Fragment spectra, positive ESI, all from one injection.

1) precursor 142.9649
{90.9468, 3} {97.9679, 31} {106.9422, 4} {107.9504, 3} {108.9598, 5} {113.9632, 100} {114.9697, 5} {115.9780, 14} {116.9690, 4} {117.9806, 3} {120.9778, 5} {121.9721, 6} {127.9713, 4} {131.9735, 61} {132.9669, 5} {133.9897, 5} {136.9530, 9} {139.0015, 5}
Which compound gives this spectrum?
Likely inorganic or metal-containing ion. Confidence 0.80. RT 105 s.

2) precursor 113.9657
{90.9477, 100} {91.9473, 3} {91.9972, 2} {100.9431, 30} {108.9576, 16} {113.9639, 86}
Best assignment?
Probably not a sample metabolite as such: iron adduct ion, FeC2H4NO+. Confidence 0.96. RT 127 s.

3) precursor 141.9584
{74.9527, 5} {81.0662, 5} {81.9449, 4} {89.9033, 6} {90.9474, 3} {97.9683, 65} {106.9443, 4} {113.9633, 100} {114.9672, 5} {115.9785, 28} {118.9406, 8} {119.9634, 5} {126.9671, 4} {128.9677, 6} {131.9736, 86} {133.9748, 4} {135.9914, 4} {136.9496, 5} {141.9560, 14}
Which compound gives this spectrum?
Likely inorganic or metal-containing ion. Confidence 0.80. RT 106 s.

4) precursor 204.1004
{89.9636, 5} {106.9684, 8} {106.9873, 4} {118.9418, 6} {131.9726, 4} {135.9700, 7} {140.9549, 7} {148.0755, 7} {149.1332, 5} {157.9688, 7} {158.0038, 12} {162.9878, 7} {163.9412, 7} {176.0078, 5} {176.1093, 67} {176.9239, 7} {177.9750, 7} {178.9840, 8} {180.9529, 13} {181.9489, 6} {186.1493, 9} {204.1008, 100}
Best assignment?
Ion formula C12H14NO2+; adduct and structure open. A better scan would help confirm this. RT 96 s.

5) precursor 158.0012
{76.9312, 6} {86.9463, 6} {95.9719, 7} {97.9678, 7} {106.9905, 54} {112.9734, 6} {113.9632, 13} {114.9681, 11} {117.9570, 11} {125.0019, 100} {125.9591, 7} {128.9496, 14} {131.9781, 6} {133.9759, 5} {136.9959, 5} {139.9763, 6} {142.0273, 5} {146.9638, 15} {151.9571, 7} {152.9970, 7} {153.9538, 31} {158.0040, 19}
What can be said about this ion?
Likely inorganic or metal-containing ion. A better scan would help confirm this. Confidence 0.65. RT 105 s.

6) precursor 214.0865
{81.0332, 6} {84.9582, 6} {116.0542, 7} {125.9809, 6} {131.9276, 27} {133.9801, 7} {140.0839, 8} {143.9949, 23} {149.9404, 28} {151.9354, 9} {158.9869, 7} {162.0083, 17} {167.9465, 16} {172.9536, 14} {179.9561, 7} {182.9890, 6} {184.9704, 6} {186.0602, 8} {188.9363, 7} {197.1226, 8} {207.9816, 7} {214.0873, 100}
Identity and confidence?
Ion formula probably C13H12NO2+. Much of the strong signal is not assigned to this ion. RT 116 s.

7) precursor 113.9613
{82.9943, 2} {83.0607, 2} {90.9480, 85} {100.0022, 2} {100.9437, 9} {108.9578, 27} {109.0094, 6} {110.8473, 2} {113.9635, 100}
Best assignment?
Likely inorganic or metal-containing ion. Confidence 0.80. RT 128 s.

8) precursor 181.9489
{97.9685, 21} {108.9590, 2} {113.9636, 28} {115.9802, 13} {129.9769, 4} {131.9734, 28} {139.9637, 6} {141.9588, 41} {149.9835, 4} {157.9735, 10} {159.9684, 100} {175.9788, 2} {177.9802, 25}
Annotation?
Likely inorganic or metal-containing ion. Confidence 0.80. RT 101 s.

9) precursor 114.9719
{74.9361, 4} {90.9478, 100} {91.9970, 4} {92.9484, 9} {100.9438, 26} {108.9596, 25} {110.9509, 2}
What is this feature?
Likely inorganic or metal-containing ion. Confidence 0.80. RT 116 s.

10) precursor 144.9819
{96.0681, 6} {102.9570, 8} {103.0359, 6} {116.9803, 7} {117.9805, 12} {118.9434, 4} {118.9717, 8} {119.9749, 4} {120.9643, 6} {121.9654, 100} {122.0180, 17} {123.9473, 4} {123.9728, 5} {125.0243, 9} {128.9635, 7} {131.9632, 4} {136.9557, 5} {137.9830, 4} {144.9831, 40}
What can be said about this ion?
Likely inorganic or metal-containing ion. A better scan would help confirm this. Confidence 0.75. RT 133 s.

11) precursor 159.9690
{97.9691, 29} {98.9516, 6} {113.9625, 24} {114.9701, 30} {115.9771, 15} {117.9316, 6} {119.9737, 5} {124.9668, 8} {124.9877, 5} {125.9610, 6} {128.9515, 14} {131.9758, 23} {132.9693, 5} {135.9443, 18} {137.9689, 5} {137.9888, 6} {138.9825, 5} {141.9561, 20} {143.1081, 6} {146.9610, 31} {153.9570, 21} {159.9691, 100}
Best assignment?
Likely inorganic or metal-containing ion. Confidence 0.80. RT 106 s.

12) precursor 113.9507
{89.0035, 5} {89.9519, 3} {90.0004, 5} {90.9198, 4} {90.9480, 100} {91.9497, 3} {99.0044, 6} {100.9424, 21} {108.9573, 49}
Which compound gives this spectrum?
Probably not a sample metabolite as such: iron adduct ion, FeCH2N2O+. A better scan would help confirm this. Confidence 0.86. RT 108 s.

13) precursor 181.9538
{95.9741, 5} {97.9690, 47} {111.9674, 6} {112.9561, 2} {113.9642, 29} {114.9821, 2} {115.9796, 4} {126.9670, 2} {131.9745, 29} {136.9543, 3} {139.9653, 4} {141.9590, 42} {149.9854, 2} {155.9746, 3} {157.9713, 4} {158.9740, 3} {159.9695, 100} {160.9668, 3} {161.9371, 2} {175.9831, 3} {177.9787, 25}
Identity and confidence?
Likely inorganic or metal-containing ion. Confidence 0.80. RT 95 s.

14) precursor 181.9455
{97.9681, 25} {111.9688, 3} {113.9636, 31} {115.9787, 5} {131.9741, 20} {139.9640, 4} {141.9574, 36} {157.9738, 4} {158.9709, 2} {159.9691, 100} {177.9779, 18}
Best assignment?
Likely inorganic or metal-containing ion. Confidence 0.80. RT 85 s.

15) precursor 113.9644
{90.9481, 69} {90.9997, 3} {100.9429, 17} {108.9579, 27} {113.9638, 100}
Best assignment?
Probably not a sample metabolite as such: iron adduct ion, FeC2H4NO+. Confidence 0.96. RT 132 s.

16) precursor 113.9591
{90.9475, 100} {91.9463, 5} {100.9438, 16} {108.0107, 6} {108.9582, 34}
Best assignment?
Likely inorganic or metal-containing ion. Confidence 0.80. RT 110 s.

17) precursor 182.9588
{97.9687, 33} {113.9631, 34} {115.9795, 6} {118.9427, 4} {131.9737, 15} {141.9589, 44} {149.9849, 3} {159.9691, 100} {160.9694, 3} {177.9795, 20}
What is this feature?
Likely inorganic or metal-containing ion. Confidence 0.80. RT 84 s.

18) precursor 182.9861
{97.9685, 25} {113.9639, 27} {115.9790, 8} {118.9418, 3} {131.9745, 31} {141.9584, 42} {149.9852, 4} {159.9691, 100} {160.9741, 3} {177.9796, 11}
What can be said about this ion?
Likely inorganic or metal-containing ion. Confidence 0.80. RT 93 s.

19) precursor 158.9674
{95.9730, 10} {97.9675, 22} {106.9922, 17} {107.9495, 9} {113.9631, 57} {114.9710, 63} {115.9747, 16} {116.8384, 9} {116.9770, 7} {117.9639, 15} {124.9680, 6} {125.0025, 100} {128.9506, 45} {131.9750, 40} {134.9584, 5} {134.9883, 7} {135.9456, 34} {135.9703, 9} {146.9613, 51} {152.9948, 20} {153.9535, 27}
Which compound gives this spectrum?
Likely inorganic or metal-containing ion. Confidence 0.80. RT 96 s.

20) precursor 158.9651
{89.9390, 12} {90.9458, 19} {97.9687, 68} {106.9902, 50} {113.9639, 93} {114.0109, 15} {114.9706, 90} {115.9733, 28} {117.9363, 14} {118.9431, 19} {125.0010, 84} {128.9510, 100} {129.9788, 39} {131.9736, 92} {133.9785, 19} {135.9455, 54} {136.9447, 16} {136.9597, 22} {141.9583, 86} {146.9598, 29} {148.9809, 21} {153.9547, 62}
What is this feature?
Likely inorganic or metal-containing ion. Confidence 0.80. RT 90 s.

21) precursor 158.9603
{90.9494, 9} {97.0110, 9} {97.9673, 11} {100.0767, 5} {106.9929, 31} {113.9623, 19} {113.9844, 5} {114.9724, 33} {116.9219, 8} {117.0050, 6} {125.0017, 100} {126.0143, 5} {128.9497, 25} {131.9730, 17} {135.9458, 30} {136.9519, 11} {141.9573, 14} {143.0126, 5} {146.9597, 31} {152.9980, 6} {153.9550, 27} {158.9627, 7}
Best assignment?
Likely inorganic or metal-containing ion. Confidence 0.80. RT 90 s.

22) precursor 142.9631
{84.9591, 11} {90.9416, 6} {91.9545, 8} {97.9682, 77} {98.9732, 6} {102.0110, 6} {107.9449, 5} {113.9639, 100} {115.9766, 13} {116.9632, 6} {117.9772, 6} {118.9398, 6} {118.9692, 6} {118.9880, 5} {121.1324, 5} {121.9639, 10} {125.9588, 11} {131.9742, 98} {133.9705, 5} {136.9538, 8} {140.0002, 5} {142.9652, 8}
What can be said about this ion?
Likely inorganic or metal-containing ion. Confidence 0.80. RT 98 s.

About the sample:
Study organism: Homo sapiens
MS platform: maXis
Study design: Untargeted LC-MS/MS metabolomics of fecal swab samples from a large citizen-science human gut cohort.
Title: AmericanGut3K dataset
